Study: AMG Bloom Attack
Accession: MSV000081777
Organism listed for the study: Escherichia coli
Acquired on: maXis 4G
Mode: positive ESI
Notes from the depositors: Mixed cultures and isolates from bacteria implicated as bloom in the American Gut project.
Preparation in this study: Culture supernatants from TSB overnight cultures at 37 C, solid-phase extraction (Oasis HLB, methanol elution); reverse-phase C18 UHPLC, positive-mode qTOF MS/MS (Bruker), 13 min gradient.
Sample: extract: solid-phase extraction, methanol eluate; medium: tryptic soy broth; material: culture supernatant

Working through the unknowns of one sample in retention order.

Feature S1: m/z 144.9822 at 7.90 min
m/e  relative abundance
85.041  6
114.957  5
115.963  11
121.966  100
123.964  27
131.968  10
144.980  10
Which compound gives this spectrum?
Reads as inorganic or metal-containing ion.

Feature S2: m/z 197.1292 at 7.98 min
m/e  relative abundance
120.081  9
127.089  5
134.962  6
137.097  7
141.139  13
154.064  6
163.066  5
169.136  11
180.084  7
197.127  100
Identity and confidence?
Best ion formula, uncertain: C10H17N2O2+.
Structure candidates for C10H16N2O2 [M+H]+, most likely first: CC1(C)CN2C(=O)C(C)(C)CN2C1=O (0.11); other (0.89)
Peaks: 197.127 = precursor; 169.136 = C9H17N2O+ (CO lost); 141.139 = C8H17N2+ (C2O2 lost); 137.097 = C9H13O+ (CH4N2O lost); 120.081 = C8H10N+ (C2H7NO2 lost)

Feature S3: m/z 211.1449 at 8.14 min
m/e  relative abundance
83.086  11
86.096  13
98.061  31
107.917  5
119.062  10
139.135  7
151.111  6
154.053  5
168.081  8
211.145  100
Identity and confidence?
C11H19N2O2+; most likely C11H18N2O2 as [M+H]+. No structure assigned.
Peaks: 211.145 = precursor; 151.111 = C10H15O+ (CH4N2O lost); 98.061 = C5H8NO+ (C6H11NO lost); 86.096 = C5H12N+ (C6H7NO2 lost); 83.086 = C6H11+ (C5H8N2O2 lost)

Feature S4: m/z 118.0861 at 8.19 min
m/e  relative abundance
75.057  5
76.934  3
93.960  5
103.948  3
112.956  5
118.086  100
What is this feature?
Best ion formula, uncertain: C5H12NO2+.

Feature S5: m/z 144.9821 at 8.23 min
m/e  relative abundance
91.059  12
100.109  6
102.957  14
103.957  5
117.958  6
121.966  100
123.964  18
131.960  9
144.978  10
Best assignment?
Reads as inorganic or metal-containing ion.

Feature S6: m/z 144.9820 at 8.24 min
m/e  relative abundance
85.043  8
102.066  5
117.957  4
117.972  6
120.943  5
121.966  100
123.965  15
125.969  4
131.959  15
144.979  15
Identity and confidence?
Reads as inorganic or metal-containing ion.

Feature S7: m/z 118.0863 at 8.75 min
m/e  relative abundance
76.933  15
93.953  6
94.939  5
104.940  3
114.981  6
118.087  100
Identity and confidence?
Best ion formula, uncertain: C5H12NO2+.

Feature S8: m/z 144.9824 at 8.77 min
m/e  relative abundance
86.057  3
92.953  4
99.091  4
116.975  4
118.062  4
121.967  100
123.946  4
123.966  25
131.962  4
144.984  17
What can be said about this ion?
Reads as inorganic or metal-containing ion.

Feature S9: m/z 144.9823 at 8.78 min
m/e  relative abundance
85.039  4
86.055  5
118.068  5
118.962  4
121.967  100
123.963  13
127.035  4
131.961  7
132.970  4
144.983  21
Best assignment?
Reads as inorganic or metal-containing ion.

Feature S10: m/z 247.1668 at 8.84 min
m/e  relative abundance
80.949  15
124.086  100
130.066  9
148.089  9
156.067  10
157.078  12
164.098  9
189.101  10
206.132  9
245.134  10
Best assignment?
Best ion formula, uncertain: C12H19N6+. A better scan would help confirm this.
Peaks: 130.066 = C9H8N+ (C3H11N5 lost); 124.086 = C6H10N3+ (C6H9N3 lost)

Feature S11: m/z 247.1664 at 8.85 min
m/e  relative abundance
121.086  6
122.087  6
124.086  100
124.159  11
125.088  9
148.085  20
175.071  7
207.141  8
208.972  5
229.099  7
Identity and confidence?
Best ion formula, uncertain: C12H19N6+. A better scan would help confirm this.
Peaks: 124.086 = C6H10N3+ (C6H9N3 lost)

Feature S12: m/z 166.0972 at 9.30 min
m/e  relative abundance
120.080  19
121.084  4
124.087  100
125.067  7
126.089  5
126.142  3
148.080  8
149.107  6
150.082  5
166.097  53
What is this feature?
C8H12N3O+; most likely C8H11N3O as [M+H]+. No structure assigned. A better scan would help confirm this.
Structure candidates for C8H11N3O [M+H]+, most likely first: N-(2,5-dimethylpyrimidin-4-yl)acetamide, CC(=O)Nc1nc(C)ncc1C (in silico) (0.07); N-(4,6-dimethylpyrimidin-2-yl)acetamide, CC(=O)Nc1nc(C)cc(C)n1 (0.03); other (0.90)
Peaks: 166.097 = precursor; 124.087 = C6H10N3+ (C2H2O lost)

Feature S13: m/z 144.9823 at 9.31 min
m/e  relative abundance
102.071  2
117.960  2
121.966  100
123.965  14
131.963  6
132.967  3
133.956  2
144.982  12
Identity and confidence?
Reads as inorganic or metal-containing ion.

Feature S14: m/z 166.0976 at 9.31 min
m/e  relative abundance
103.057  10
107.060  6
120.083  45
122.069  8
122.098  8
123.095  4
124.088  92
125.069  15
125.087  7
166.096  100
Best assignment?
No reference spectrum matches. No formula scored well. Mass differences fit C2H2O to 124.088. By mass alone: 122.098 C8H12N+.

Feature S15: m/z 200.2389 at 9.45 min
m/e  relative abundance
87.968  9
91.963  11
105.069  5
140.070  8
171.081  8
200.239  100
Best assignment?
Best ion formula, uncertain: C13H30N+. A better scan would help confirm this.

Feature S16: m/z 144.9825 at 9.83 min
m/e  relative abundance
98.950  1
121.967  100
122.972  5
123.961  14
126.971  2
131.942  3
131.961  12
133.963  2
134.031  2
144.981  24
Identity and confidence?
Reads as inorganic or metal-containing ion.

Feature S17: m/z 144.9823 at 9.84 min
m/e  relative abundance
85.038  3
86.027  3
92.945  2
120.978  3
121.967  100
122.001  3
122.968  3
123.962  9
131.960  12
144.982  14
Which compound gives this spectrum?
Reads as inorganic or metal-containing ion.

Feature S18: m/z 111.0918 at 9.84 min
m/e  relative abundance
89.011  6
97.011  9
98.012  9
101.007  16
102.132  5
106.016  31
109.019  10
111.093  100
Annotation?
Best ion formula, uncertain: C6H11N2+.

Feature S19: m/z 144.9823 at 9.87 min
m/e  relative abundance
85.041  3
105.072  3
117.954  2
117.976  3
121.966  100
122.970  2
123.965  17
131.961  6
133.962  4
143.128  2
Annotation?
Reads as inorganic or metal-containing ion.

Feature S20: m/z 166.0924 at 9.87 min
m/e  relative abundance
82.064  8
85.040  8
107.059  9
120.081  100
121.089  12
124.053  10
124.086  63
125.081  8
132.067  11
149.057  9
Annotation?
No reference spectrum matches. No formula scored well.

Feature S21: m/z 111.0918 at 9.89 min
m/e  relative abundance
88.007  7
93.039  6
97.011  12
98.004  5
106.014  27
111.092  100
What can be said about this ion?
Best ion formula, uncertain: C6H11N2+. A better scan would help confirm this.

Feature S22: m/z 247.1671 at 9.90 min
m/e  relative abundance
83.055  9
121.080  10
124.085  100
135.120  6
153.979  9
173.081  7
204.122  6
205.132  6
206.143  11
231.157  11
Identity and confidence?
Best ion formula, uncertain: C12H19N6+. A better scan would help confirm this. Some main peaks are unassigned, so the spectrum may be mixed.

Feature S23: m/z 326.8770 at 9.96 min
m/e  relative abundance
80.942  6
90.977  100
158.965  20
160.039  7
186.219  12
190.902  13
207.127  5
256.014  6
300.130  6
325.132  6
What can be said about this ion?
Reads as inorganic or metal-containing ion.

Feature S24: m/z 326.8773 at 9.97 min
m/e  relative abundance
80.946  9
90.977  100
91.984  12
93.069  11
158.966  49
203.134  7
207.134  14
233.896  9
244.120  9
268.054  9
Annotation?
Probably not a sample metabolite as such: salt cluster ion, C2H6O6Cl2Na4K+. A better scan would help confirm this.

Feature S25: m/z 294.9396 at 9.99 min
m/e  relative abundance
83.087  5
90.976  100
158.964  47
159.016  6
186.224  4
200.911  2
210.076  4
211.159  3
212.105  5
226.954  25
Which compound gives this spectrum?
Probably not a sample metabolite as such: salt cluster ion, C4O4F6Na3+.

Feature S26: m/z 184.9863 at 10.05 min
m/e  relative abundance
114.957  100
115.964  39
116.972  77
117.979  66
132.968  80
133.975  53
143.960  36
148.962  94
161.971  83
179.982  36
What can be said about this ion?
Reads as inorganic or metal-containing ion.

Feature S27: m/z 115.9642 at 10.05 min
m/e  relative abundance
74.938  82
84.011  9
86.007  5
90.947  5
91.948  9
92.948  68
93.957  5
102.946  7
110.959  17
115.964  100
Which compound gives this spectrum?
Reads as inorganic or metal-containing ion.

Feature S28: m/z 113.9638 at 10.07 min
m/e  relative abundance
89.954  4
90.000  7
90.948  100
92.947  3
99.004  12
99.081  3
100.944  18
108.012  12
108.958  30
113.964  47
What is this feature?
Reads as inorganic or metal-containing ion.

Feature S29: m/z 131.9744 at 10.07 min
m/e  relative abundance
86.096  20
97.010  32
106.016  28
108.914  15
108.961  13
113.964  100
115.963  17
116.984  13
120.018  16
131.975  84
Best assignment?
Probably not a sample metabolite as such: iron adduct ion, FeC2H6NO2+. A better scan would help confirm this.

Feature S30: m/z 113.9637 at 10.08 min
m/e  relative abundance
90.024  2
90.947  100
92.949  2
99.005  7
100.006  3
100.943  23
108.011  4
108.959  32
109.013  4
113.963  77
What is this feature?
Reads as inorganic or metal-containing ion.

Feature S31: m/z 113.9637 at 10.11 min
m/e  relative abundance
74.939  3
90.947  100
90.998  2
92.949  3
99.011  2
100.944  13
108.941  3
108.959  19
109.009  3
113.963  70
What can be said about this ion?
Reads as inorganic or metal-containing ion.

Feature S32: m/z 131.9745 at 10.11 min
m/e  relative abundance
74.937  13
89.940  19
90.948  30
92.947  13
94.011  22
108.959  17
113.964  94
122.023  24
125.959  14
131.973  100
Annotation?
Probably not a sample metabolite as such: iron adduct ion, FeC2H6NO2+. A better scan would help confirm this.

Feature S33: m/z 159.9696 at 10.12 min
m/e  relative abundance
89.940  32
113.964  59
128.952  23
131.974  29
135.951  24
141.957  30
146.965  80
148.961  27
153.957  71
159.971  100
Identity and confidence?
Reads as inorganic or metal-containing ion. A better scan would help confirm this.

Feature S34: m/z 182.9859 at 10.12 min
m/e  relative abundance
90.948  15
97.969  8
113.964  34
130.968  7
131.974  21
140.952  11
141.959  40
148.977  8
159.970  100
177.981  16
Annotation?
Reads as inorganic or metal-containing ion.
